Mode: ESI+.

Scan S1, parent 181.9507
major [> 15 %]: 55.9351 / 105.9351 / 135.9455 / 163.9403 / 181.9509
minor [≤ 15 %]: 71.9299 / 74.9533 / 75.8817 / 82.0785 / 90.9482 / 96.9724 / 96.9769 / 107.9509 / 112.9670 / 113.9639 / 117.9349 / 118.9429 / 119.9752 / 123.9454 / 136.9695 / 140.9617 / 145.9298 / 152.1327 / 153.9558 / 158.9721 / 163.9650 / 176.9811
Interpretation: Reads as inorganic or metal-containing ion. RT = 19.1 min

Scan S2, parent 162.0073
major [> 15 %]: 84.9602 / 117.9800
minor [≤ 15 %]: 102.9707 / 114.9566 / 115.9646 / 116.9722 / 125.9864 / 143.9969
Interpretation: Reads as inorganic or metal-containing ion. RT = 19.2 min

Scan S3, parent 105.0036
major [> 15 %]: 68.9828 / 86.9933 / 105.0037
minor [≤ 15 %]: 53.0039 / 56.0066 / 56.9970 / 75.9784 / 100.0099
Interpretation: Mass differences fit H2O to 86.9933, 2 H2O to 68.9828. RT = 19.2 min

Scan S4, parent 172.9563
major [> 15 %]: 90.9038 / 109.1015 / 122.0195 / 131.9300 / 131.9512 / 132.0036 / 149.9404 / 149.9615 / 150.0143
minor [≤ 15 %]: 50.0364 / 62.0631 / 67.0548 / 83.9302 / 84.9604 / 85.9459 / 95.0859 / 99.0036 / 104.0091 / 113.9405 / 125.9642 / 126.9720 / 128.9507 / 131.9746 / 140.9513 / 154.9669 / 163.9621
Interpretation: Reads as inorganic or metal-containing ion. RT = 19.2 min

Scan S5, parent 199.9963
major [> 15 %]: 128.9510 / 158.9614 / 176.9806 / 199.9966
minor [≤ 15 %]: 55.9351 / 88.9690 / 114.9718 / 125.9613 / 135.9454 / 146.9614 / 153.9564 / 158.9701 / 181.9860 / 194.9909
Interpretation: Reads as inorganic or metal-containing ion. RT = 19.2 min

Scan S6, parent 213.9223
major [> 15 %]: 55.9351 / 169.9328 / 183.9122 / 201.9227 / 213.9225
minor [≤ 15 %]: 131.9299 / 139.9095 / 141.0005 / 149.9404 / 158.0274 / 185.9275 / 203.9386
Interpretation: Reads as inorganic or metal-containing ion. RT = 19.2 min

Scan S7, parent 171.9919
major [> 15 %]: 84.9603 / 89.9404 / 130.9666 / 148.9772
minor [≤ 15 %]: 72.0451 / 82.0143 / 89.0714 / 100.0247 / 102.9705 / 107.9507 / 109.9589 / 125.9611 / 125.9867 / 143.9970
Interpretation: Reads as inorganic or metal-containing ion. RT = 19.2 min

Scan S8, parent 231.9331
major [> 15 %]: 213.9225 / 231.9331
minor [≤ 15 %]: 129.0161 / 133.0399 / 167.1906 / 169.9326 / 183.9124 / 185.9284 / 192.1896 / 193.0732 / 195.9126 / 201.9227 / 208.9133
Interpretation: Reads as inorganic or metal-containing ion. RT = 19.2 min

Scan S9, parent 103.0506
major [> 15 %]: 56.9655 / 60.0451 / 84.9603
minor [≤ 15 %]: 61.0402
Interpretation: Mass differences fit HNCO to 60.0451. RT = 19.2 min

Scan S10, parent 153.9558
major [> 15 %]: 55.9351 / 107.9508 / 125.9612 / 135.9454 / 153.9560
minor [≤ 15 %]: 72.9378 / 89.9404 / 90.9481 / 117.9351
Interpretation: Reads as inorganic or metal-containing ion. RT = 19.2 min

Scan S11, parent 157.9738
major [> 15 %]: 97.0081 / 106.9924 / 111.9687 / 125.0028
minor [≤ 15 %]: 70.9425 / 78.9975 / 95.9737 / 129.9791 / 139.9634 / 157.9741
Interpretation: Mass differences fit CO to 129.9791, CH2O2 to 111.9687. RT = 19.2 min

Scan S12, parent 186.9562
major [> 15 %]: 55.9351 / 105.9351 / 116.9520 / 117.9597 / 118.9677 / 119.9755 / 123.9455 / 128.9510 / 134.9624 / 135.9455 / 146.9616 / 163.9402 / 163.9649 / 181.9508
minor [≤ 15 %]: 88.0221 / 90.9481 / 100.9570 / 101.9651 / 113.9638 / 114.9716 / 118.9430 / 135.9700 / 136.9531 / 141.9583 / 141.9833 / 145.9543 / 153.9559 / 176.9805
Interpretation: Reads as inorganic or metal-containing ion. RT = 19.2 min

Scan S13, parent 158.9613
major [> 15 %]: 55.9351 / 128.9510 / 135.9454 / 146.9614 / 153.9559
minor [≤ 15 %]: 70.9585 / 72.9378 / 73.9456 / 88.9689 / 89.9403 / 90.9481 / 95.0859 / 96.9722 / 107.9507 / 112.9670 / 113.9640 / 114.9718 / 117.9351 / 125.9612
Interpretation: Reads as inorganic or metal-containing ion. RT = 19.2 min

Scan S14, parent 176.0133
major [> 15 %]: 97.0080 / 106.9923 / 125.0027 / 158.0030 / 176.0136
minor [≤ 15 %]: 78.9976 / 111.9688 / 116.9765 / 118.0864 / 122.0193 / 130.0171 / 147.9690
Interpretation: Mass differences fit H2O to 158.0030. RT = 19.2 min

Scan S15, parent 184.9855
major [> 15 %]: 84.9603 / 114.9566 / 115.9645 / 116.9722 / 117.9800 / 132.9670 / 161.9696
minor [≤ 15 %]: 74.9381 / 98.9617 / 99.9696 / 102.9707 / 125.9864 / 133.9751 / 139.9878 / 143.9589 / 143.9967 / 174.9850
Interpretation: Reads as inorganic or metal-containing ion. RT = 19.2 min

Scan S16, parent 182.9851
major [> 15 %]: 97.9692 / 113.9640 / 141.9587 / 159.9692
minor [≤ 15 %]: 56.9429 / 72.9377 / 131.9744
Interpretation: Reads as inorganic or metal-containing ion. RT = 19.2 min

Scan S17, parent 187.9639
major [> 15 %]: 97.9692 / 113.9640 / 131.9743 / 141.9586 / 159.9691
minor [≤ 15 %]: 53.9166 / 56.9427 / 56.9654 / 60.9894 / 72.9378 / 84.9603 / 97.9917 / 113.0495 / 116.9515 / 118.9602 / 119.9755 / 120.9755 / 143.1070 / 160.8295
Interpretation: Reads as inorganic or metal-containing ion. RT = 19.2 min

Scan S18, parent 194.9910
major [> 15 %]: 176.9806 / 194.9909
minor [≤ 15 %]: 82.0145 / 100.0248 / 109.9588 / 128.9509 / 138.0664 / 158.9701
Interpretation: Reads as inorganic or metal-containing ion. RT = 19.2 min

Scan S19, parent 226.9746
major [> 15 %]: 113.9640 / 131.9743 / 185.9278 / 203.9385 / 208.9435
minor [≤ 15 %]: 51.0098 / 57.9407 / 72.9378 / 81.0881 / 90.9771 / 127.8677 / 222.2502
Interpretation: Reads as inorganic or metal-containing ion. RT = 19.2 min

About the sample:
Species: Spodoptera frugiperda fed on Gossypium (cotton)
MS platform: Q Exactive
Preparation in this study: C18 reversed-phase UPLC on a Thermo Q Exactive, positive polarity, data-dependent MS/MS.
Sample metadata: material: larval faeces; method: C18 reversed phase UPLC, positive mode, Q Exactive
Title: Massive Cotton pos gutcontent faeces
Repository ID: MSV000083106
